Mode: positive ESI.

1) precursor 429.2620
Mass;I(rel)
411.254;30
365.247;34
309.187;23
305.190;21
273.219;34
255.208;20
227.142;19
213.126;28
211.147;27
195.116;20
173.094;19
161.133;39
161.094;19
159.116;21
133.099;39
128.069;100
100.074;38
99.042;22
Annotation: Best ion formula, uncertain: C26H37O5+. Elutes at 4.1 min.
Assigned peaks: 365.247 = C25H33O2+ (CH2O2 + H2O lost); 273.219 = C19H29O+; 255.208 = C19H27+; 227.142 = C16H19O+; 213.126 = C15H17O+; 211.147 = C16H19+; 195.116 = C15H15+; 173.094 = C12H13O+; 161.094 = C11H13O+; 159.116 = C12H15+; 133.099 = C10H13+; 99.042 = C5H7O2+

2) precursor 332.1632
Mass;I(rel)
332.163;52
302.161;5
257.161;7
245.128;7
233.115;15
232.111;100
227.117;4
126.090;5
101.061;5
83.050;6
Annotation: Ion C22H22NO2+, likely [M]+ of C22H22NO2; structure open. Elutes at 4.2 min.
Chance of each structure for C22H22NO2 [M]+: 5-(3,5-diphenylpyridin-1-ium-1-yl)pentanoic acid, O=C(O)CCCC[n+]1cc(-c2ccccc2)cc(-c2ccccc2)c1, p=0.48; O=C(O)CCCC[n+]1ccc(C=Cc2cccc3ccccc23)cc1 (in silico), p=0.06; something else, p=0.46
Assigned peaks: 332.163 = precursor; 245.128 = C19H17+ (C3H5NO2 lost); 232.111 = C17H14N+; 126.090 = C7H12NO+; 83.050 = C5H7O+

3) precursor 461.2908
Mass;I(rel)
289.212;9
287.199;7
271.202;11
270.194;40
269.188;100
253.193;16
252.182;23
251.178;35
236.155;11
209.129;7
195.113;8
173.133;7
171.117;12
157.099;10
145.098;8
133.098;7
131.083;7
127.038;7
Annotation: Ion C27H41O6+, likely [M+H]+ of C27H40O6; structure open. Likely class: Steroids and steroid derivatives. Elutes at 5.4 min.
Assigned peaks: 289.212 = C19H29O2+; 287.199 = C19H27O2+; 271.202 = C19H27O+; 269.188 = C19H25O+; 253.193 = C19H25+; 251.178 = C19H23+; 209.129 = C16H17+; 195.113 = C15H15+; 171.117 = C13H15+; 157.099 = C12H13+; 145.098 = C11H13+; 133.098 = C10H13+; 131.083 = C10H11+; 127.038 = C6H7O3+

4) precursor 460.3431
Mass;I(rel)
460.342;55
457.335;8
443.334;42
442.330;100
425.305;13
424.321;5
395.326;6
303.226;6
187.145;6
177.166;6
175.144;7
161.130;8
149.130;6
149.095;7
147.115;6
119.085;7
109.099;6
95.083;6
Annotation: Best ion formula, uncertain: C28H46NO4+. Elutes at 6.1 min.
Assigned peaks: 460.342 = precursor; 442.330 = C28H44NO3+ (H2O lost); 303.226 = C20H31O2+; 187.145 = C14H19+; 161.130 = C12H17+; 149.130 = C11H17+; 149.095 = C10H13O+; 147.115 = C11H15+; 119.085 = C9H11+; 109.099 = C8H13+

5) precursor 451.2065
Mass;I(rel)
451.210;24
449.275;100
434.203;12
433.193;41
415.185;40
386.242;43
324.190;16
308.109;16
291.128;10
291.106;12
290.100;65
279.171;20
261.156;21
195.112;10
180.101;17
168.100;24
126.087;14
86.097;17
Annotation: Neutral losses: H2O to 433.193, 2 H2O to 415.185. Low-mass fragments fit 86.097 C5H12N+. No formula scored well. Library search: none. Elutes at 3.1 min.

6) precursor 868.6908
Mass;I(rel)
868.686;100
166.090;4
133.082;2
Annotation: Best ion formula, uncertain: C48H95NNaO10+. This ion alone may not settle the call. Elutes at 8.7 min.

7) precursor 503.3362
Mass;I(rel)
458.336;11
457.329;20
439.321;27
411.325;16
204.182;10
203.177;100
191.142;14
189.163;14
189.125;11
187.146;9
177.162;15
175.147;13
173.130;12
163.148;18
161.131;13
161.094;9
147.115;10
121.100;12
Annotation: [M+H]+ of C30H46O6; probably Medicagenic acid, CC1(C)CCC2(C(=O)O)CCC3(C)C(=CCC4C5(C)CC(O)C(O)C(C)(C(=O)O)C5CCC43C)C2C1 or a near isomer. Elutes at 5.2 min.
Chance of each structure for C30H46O6 [M+H]+: Medicagenic acid, CC1(C)CCC2(C(=O)O)CCC3(C)C(=CCC4C5(C)CC(O)C(O)C(C)(C(=O)O)C5CCC43C)C2C1, p=0.35; something else, p=0.65
Assigned peaks: 457.329 = C29H45O4+ (CH2O2 lost); 411.325 = C28H43O2+ (C2H4O4 lost); 203.177 = C15H23+; 191.142 = C13H19O+; 189.163 = C14H21+; 189.125 = C13H17O+; 187.146 = C14H19+; 177.162 = C13H21+; 175.147 = C13H19+; 173.130 = C13H17+; 163.148 = C12H19+; 161.131 = C12H17+; 161.094 = C11H13O+; 147.115 = C11H15+; 121.100 = C9H13+

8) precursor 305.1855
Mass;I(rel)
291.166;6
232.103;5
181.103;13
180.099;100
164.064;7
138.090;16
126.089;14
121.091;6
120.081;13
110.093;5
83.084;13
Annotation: Formula candidates: C17H25N2O3+, score 0.67. The first would be C17H24N2O3 as [M+H]+. Under C17H25N2O3+: assigned ions: 291.166 C16H23N2O3+, 180.099 C10H14NO2+, 138.090 C8H12NO+, 126.089 C7H12NO+, 120.081 C8H10N+, 83.084 C6H11+. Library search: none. Elutes at 4.5 min.

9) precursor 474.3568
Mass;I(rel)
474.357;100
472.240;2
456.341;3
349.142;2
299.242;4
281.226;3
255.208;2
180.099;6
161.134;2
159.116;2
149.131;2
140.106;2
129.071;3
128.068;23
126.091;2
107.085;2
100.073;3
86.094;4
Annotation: Best ion formula, uncertain: C29H48NO4+. Elutes at 4.0 min.
Assigned peaks: 474.357 = precursor; 456.341 = C29H46NO3+ (H2O lost); 281.226 = C21H29+; 255.208 = C19H27+; 180.099 = C10H14NO2+; 159.116 = C12H15+; 149.131 = C11H17+; 140.106 = C8H14NO+; 128.068 = C6H10NO2+; 126.091 = C7H12NO+; 107.085 = C8H11+; 100.073 = C5H10NO+

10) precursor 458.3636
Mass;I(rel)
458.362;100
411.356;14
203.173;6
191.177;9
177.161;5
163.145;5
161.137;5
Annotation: Best ion formula, uncertain: C29H48NO3+. Elutes at 7.7 min.

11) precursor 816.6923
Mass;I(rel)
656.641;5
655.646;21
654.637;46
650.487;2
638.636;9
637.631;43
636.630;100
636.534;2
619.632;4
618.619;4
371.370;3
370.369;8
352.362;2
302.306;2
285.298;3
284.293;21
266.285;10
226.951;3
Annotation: Ion C47H94NO9+, likely [M+H]+ of C47H93NO9; structure open. Likely class: Sphingolipids. Elutes at 9.9 min.
Assigned peaks: 655.646 = C42H87O4+; 654.637 = C41H84NO4+; 619.632 = C42H83O2+; 284.293 = C18H38NO+

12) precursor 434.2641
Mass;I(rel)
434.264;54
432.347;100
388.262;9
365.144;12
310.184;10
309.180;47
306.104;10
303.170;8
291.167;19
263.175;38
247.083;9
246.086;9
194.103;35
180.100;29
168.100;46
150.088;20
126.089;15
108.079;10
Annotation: The ion is C23H36N3O5+. Elutes at 3.9 min.
Assigned peaks: 434.264 = precursor; 306.104 = C14H16N3O5+; 303.170 = C22H23O+; 291.167 = C16H23N2O3+; 246.086 = C12H12N3O3+; 180.100 = C10H14NO2+; 168.100 = C9H14NO2+; 150.088 = C9H12NO+; 126.089 = C7H12NO+; 108.079 = C7H10N+

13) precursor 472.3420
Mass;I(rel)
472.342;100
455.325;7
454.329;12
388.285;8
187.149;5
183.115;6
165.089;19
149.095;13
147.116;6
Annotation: Best ion formula, uncertain: C29H46NO4+. Elutes at 6.3 min.
Assigned peaks: 472.342 = precursor; 454.329 = C29H44NO3+ (H2O lost); 388.285 = C24H38NO3+ (C5H8O lost); 183.115 = C14H15+; 165.089 = C10H13O2+; 149.095 = C10H13O+; 147.116 = C11H15+

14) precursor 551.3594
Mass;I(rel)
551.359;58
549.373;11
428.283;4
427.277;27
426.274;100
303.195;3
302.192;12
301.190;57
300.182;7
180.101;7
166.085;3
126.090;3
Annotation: Best ion formula, uncertain: C32H47N4O4+. Elutes at 4.6 min.
Assigned peaks: 551.359 = precursor; 180.101 = C10H14NO2+

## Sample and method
Source: Homo sapiens
Instrument: maXis
Preparation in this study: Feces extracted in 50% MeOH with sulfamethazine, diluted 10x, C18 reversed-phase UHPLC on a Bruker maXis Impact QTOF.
This injection: extract: 50% methanol; treatment: no buffer; method: C18 RP-UHPLC, Bruker maXis Impact; clinical group: HIV infection with opioid and methamphetamine addiction; material: feces
Data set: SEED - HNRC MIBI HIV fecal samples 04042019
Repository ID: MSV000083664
